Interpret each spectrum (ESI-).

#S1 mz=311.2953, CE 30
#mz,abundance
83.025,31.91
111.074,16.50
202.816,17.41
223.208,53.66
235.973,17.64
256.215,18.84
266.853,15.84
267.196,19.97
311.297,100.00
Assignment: The ion is C20H39O2-. A better scan would help confirm this. The spectrum may be mixed. Retention time: 24.0 min.

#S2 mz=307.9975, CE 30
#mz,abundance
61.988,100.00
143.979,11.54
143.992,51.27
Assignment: Likely salt cluster ion: C6H9NO9Na3-. Retention time: 24.0 min.

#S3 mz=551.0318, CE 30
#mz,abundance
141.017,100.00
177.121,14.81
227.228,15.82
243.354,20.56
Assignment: Likely salt cluster ion: C14H21O14Na6-. A better scan would help confirm this. Retention time: 24.0 min.

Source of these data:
Source: Caenorhabditis elegans
Acquired on: Thermo Orbitrap ID-X Tribrid
Study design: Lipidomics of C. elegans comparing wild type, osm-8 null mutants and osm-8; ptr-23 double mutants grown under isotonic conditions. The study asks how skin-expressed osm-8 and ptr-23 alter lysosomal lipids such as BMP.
Genotype: osm-8(dr170) mutant
Method: negative mode lipidomics, C18
Time: day 1 adult
Material: whole worms (day 1 adults)
Medium: NGM plates with OP50, 51 mM NaCl
Dataset: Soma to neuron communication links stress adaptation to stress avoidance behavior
